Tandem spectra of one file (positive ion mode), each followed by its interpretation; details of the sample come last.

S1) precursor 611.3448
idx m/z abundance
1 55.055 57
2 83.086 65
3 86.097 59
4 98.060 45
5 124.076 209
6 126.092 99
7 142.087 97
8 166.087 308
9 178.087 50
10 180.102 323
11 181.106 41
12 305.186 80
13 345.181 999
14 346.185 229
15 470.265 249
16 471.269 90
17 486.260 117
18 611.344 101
C33H47N4O7+; most likely C33H46N4O7 as [M+H]+. No structure assigned. Estimated probability 0.79. Retention 3.2 min.
Fragment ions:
  m/z 55.055 C4H7+
  m/z 83.086 C6H11+
  m/z 86.097 C5H12N+
  m/z 98.060 C5H8NO+
  m/z 124.076 C7H10NO+
  m/z 126.092 C7H12NO+
  m/z 142.087 C7H12NO2+
  m/z 166.087 C9H12NO2+
  m/z 178.087 C10H12NO2+
  m/z 180.102 C10H14NO2+
  m/z 305.186 C17H25N2O3+
  m/z 345.181 C19H25N2O4+
  m/z 470.265 C26H36N3O5+ loss of C7H11NO2
  m/z 486.260 C26H36N3O6+ loss of C7H11NO
  m/z 611.344 C33H47N4O7+ (precursor)

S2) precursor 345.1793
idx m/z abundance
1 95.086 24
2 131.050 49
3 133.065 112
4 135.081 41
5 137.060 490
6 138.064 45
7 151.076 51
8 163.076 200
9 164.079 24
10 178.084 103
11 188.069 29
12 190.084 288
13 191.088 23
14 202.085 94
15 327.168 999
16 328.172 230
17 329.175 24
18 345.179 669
Losses from the precursor: H2O to 327.168. By mass alone: 137.060 C8H9O2+. Formula candidates: C17H26N2NaO4+ (score 0.15, explains 82%). Retention 3.1 min.

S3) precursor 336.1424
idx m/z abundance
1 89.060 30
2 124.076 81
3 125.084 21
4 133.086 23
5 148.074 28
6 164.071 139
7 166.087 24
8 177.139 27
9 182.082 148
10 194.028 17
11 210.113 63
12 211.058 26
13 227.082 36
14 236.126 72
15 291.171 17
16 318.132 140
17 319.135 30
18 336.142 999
Ion formula probably C15H23NNaO6+. Another ion of the same compound would help confirm this. Estimated probability 0.89. Retention 3.1 min.
Fragment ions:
  m/z 89.060 C4H9O2+
  m/z 124.076 C7H10NO+
  m/z 133.086 C6H13O3+
  m/z 148.074 C7H11NNaO+ loss of C8H12O5
  m/z 164.071 C9H10NO2+ loss of C6H13NaO4
  m/z 166.087 C9H12NO2+ loss of C6H11NaO4
  m/z 182.082 C9H12NO3+ loss of C6H11NaO3
  m/z 210.113 C11H16NO3+ loss of C4H7NaO3
  m/z 211.058 C8H12NaO5+ loss of C7H11NO
  m/z 236.126 C11H19NNaO3+ loss of C4H4O3
  m/z 318.132 C15H21NNaO5+ loss of H2O
  m/z 336.142 C15H23NNaO6+ (precursor)

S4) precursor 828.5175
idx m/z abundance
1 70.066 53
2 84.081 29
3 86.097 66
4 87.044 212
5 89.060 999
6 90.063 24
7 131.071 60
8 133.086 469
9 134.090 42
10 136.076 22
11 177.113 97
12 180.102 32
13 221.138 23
Tentatively OCCOCCOCCOCCOCCOCCOCCOCCOCCOCCOCCOCCOCCOCCOCCOCCOCCOCCO (C36H74O19, [M+NH4]+). Estimated probability 0.69. Retention 3.0 min.
Fragment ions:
  m/z 87.044 C4H7O2+
  m/z 89.060 C4H9O2+
  m/z 131.071 C6H11O3+
  m/z 133.086 C6H13O3+
  m/z 177.113 C8H17O4+
Possible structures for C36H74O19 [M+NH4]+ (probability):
  OCCOCCOCCOCCOCCOCCOCCOCCOCCOCCOCCOCCOCCOCCOCCOCCOCCOCCO 0.69
  something else 0.31

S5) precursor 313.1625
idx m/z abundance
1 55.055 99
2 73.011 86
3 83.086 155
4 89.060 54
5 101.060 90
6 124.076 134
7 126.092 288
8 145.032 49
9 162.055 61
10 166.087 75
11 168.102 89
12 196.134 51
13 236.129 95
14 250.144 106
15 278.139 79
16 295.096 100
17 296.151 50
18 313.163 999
By mass alone: 126.092 C7H12NO+, 124.076 C7H10NO+, 101.060 C5H9O2+, 89.060 C4H9O2+, 83.086 C6H11+, 55.055 C4H7+. Retention 3.0 min.

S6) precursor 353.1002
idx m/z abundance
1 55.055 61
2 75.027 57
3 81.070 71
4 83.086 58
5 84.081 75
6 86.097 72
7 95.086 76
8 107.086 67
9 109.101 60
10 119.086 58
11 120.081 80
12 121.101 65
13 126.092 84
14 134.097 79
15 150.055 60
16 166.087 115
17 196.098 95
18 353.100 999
By mass alone: 134.097 C9H12N+, 126.092 C7H12NO+, 121.101 C9H13+, 120.081 C8H10N+, 119.086 C9H11+, 109.101 C8H13+, 107.086 C8H11+, 95.086 C7H11+, 86.097 C5H12N+, 84.081 C5H10N+, 83.086 C6H11+, 81.070 C6H9+, 55.055 C4H7+. Formula candidates: C16H21N2O3S2+ (score 0.09, explains 100%). Retention 3.2 min.

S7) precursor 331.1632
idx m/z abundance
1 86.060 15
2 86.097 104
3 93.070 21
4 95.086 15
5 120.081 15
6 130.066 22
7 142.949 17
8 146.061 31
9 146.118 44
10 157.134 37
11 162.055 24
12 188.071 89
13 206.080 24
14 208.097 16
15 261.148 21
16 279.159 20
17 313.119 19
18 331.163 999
Ion formula probably C16H24N2NaO4+. A better scan would help confirm this. Estimated probability 0.75. Retention 3.0 min.
Fragment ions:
  m/z 86.060 C4H8NO+
  m/z 86.097 C5H12N+
  m/z 93.070 C7H9+
  m/z 95.086 C7H11+
  m/z 120.081 C8H10N+
  m/z 130.066 C9H8N+
  m/z 146.061 C9H8NO+ loss of C7H16NNaO3
  m/z 146.118 C7H16NO2+ loss of C9H8NNaO2
  m/z 157.134 C8H17N2O+ loss of C8H7NaO3
  m/z 162.055 C9H8NO2+ loss of C7H16NNaO2
  m/z 188.071 C11H10NO2+ loss of C5H14NNaO2
  m/z 206.080 C9H13NNaO3+ loss of C7H11NO
  m/z 208.097 C11H14NO3+ loss of C5H10NNaO
  m/z 261.148 C16H21O3+ loss of H3N2NaO
  m/z 279.159 C16H23O4+ loss of HN2Na
  m/z 331.163 C16H24N2NaO4+ (precursor)

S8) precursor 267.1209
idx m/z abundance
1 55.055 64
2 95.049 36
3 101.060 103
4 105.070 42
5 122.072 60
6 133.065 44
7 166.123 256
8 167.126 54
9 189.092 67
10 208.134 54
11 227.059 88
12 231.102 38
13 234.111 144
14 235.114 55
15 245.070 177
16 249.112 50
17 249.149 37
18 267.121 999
Composition C12H20NaO5+; not identified further. Another ion of the same compound would help confirm this. Retention 3.0 min.

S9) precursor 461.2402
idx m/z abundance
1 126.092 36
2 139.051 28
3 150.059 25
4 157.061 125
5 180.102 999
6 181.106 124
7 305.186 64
By mass alone: 157.061 C6H9N2O3+. Formula candidates: C23H33N4O6+ (score 0.42, explains 90%). Retention 3.1 min.

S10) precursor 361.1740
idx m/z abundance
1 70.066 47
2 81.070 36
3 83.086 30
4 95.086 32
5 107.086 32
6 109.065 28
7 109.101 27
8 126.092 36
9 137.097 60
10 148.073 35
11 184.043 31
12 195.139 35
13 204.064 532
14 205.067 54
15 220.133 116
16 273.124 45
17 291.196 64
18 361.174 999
Ion formula probably C17H26N2NaO5+. Another ion of the same compound would help confirm this. Estimated probability 0.82. Retention 3.1 min.
Fragment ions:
  m/z 70.066 C4H8N+
  m/z 81.070 C6H9+
  m/z 83.086 C6H11+
  m/z 95.086 C7H11+
  m/z 107.086 C8H11+
  m/z 109.065 C7H9O+
  m/z 109.101 C8H13+
  m/z 126.092 C7H12NO+
  m/z 137.097 C9H13O+
  m/z 148.073 C7H11NNaO+
  m/z 195.139 C12H19O2+ loss of C5H7N2NaO3
  m/z 204.064 C9H11NNaO3+ loss of C8H15NO2
  m/z 220.133 C13H18NO2+ loss of C4H8NNaO3
  m/z 273.124 C15H17N2O3+ loss of C2H9NaO2
  m/z 361.174 C17H26N2NaO5+ (precursor)

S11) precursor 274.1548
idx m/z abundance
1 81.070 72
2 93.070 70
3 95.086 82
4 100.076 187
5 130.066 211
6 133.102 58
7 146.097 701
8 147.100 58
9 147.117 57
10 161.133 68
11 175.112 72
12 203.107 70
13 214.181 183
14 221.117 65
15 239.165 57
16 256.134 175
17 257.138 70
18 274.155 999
By mass alone: 161.133 C12H17+, 147.117 C11H15+, 146.097 C10H12N+, 133.102 C10H13+, 130.066 C9H8N+, 100.076 C5H10NO+, 95.086 C7H11+, 93.070 C7H9+, 81.070 C6H9+. Retention 3.0 min.

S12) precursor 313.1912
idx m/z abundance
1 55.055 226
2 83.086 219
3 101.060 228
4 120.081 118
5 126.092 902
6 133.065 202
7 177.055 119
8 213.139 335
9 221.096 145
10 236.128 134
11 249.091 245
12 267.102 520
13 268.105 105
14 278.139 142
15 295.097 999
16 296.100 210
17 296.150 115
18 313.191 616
By mass alone: 126.092 C7H12NO+, 120.081 C8H10N+, 101.060 C5H9O2+, 83.086 C6H11+, 55.055 C4H7+. Retention 3.2 min.

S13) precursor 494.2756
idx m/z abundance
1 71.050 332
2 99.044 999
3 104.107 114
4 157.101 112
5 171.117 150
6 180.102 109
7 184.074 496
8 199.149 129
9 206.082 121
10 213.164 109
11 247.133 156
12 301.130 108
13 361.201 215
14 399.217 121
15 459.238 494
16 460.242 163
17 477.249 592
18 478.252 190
Losses from the precursor: NH3 to 477.249, H2O + NH3 to 459.238. Formula candidates: C26H40NO8+ (score 0.88, explains 87%). Under C26H40NO8+: peaks explained: 477.249 C26H37O8+, 459.238 C26H35O7+, 399.217 C24H31O5+, 361.201 C21H29O5+, 247.133 C15H19O3+, 213.164 C16H21+, 206.082 C11H12NO3+, 199.149 C15H19+, 180.102 C10H14NO2+, 171.117 C13H15+, 157.101 C12H13+, 99.044 C5H7O2+, 71.050 C4H7O+. Retention 3.2 min.

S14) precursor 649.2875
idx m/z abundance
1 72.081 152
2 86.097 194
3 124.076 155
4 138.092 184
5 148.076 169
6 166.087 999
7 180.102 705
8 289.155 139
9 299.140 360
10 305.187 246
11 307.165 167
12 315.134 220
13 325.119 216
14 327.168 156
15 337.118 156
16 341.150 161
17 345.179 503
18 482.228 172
C34H41N4O9+; most likely C34H40N4O9 as [M+H]+. No structure assigned. Estimated probability 0.79. Retention 3.2 min.
Fragment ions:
  m/z 72.081 C4H10N+
  m/z 86.097 C5H12N+
  m/z 124.076 C7H10NO+
  m/z 138.092 C8H12NO+
  m/z 148.076 C9H10NO+
  m/z 166.087 C9H12NO2+
  m/z 180.102 C10H14NO2+
  m/z 289.155 C16H21N2O3+
  m/z 299.140 C17H19N2O3+
  m/z 305.187 C17H25N2O3+
  m/z 307.165 C16H23N2O4+
  m/z 315.134 C17H19N2O4+
  m/z 325.119 C18H17N2O4+
  m/z 337.118 C19H17N2O4+
  m/z 341.150 C19H21N2O4+
  m/z 345.179 C16H27NO7+•
  m/z 482.228 C26H32N3O6+ loss of C8H9NO3
Possible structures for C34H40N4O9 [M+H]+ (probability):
  CC1=C(CCO)C(=O)NC1Cc1[nH]c(C2c3[nH]c(Cc4[nH]c(C=O)c(C)c4CCO)c(C)c3C(=O)C2C(=O)O)c(CCC(=O)O)c1C (in silico) 0.15
  CCc1c(Cc2[nH]c3c(c2C)C(=O)C(C(=O)O)C3c2[nH]c(CC3NC(=O)C(C(O)CO)=C3C)c(C)c2CCC(=O)O)[nH]c(C=O)c1C (in silico) 0.03
  something else 0.82

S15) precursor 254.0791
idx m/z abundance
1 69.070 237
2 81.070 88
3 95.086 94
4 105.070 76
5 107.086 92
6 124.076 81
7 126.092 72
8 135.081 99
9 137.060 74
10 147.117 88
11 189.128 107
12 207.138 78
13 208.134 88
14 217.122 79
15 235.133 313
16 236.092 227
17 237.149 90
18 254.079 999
Composition C13H13NNaO3+; not identified further. Another ion of the same compound would help confirm this. Retention 3.1 min.

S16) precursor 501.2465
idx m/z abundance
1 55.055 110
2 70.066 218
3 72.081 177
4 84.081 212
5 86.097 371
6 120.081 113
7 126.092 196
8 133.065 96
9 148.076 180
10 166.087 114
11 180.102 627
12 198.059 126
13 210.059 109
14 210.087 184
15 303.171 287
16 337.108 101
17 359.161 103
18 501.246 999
By mass alone: 126.092 C7H12NO+, 120.081 C8H10N+, 86.097 C5H12N+, 84.081 C5H10N+, 72.081 C4H10N+, 70.066 C4H8N+, 55.055 C4H7+. Retention 3.1 min.

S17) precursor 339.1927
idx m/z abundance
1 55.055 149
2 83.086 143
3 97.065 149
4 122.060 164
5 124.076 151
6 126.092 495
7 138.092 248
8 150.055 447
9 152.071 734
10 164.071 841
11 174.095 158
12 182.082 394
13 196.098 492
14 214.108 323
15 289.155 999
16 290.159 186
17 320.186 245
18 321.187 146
By mass alone: 152.071 C8H10NO2+, 138.092 C8H12NO+, 126.092 C7H12NO+, 124.076 C7H10NO+, 122.060 C7H8NO+, 97.065 C6H9O+, 83.086 C6H11+, 55.055 C4H7+. Formula candidates: C17H27N2O5+ (score 0.09, explains 84%). Retention 3.0 min.

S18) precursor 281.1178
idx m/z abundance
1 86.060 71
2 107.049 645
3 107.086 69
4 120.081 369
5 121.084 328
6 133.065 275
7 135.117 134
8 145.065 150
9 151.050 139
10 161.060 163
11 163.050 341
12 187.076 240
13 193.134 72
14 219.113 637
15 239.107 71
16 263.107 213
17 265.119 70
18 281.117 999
Losses from the precursor: H2O to 263.107, C2H2O to 239.107. By mass alone: 120.081 C8H10N+, 107.086 C8H11+, 107.049 C7H7O+, 86.060 C4H8NO+. Retention 3.1 min.

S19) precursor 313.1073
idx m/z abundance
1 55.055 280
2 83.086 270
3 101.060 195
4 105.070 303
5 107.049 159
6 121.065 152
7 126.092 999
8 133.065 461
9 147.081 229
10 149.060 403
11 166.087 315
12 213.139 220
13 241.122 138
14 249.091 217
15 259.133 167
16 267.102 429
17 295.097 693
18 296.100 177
C18H17O5+; most likely C18H16O5 as [M+H]+. No structure assigned. Estimated probability 0.85. Retention 3.2 min.
Fragment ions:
  m/z 55.055 C4H7+
  m/z 83.086 C6H11+
  m/z 101.060 C5H9O2+
  m/z 105.070 C8H9+
  m/z 107.049 C7H7O+
  m/z 121.065 C8H9O+ loss of C10H8O4
  m/z 133.065 C9H9O+ loss of C9H8O4
  m/z 147.081 C10H11O+ loss of C8H6O4
  m/z 149.060 C9H9O2+ loss of C9H8O3
  m/z 241.122 C16H17O2+ loss of C2O3
  m/z 249.091 C17H13O2+ loss of CH2O2 + H2O
  m/z 267.102 C17H15O3+ loss of CH2O2
  m/z 295.097 C18H15O4+ loss of H2O

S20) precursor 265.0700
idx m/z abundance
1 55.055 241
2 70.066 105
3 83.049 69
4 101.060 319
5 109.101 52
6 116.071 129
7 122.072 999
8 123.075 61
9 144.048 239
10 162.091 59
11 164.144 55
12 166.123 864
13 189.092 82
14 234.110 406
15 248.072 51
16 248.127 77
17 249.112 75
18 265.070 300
Composition C12H10N4NaO2+; not identified further. Another ion of the same compound would help confirm this. Retention 3.0 min.

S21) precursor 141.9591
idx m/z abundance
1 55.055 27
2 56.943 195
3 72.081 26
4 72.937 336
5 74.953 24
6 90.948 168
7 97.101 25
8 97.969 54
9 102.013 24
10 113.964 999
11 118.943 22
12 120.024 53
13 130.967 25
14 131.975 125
Reads as inorganic or metal-containing ion. Estimated probability 0.80. Retention 3.0 min.

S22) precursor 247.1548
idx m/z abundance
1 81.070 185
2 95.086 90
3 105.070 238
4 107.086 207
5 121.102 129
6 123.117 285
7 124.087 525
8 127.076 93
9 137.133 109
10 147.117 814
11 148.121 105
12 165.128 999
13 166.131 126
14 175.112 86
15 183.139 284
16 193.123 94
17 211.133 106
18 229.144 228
Tentatively 5-hydroxydodecanedioic acid, O=C(O)CCCCCCC(O)CCCC(=O)O or a related isomer (C12H22O5, [M+H]+). Estimated probability 0.52. Retention 3.2 min.
Fragment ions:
  m/z 81.070 C6H9+ loss of C6H14O5
  m/z 95.086 C7H11+ loss of C5H12O5
  m/z 105.070 C8H9+ loss of C4H14O5
  m/z 107.086 C8H11+ loss of C4H12O5
  m/z 121.102 C9H13+ loss of C3H10O5
  m/z 123.117 C9H15+ loss of C3H8O5
  m/z 127.076 C7H11O2+ loss of C5H12O3
  m/z 137.133 C10H17+ loss of C2H6O5
  m/z 147.117 C11H15+ loss of CH8O5
  m/z 165.128 C11H17O+ loss of CH6O4
  m/z 175.112 C12H15O+ loss of H8O4
  m/z 183.139 C11H19O2+ loss of CH2O2 + H2O
  m/z 193.123 C12H17O2+ loss of 3 H2O
  m/z 211.133 C12H19O3+ loss of 2 H2O
  m/z 229.144 C12H21O4+ loss of H2O
Possible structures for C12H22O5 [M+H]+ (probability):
  3-hydroxydodecanedioic acid, O=C(O)CCCCCCCCC(O)CC(=O)O 0.10
  5-hydroxydodecanedioic acid, O=C(O)CCCCCCC(O)CCCC(=O)O 0.04
  2-hydroxydodecanedioic acid, O=C(O)CCCCCCCCCC(O)C(=O)O 0.04
  something else 0.82

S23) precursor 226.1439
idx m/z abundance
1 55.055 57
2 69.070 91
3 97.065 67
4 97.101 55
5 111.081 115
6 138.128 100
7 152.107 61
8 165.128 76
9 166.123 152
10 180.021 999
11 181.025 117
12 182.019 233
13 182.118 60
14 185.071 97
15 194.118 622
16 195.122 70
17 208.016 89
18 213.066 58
C12H20NO3+; most likely C12H19NO3 as [M+H]+. No structure assigned. Much of the strong signal is not assigned to this ion. Retention 3.1 min.

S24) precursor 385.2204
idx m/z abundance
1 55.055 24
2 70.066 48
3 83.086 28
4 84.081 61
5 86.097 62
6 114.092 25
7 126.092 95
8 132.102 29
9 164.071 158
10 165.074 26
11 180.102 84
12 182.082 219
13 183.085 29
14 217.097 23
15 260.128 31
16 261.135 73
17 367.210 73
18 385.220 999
Losses from the precursor: H2O to 367.210. By mass alone: 132.102 C6H14NO2+, 126.092 C7H12NO+, 114.092 C6H12NO+, 86.097 C5H12N+, 84.081 C5H10N+, 83.086 C6H11+, 70.066 C4H8N+, 55.055 C4H7+. Retention 3.1 min.

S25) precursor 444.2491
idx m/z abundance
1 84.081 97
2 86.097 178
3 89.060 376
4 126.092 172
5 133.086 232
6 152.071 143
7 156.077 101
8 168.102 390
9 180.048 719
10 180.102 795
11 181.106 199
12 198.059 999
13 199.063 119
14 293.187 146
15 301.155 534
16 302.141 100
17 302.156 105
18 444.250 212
By mass alone: 156.077 C6H10N3O2+, 152.071 C8H10NO2+, 133.086 C6H13O3+, 126.092 C7H12NO+, 89.060 C4H9O2+, 86.097 C5H12N+, 84.081 C5H10N+. Retention 3.1 min.

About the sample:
Organism or sample type: Homo sapiens
Acquired on: Q Exactive
This injection: material: feces; method: Q Exactive, C18 reverse phase, positive mode; extract: methanol-water (1:1); treatment: vegan diet; material form: lyophilized
Project: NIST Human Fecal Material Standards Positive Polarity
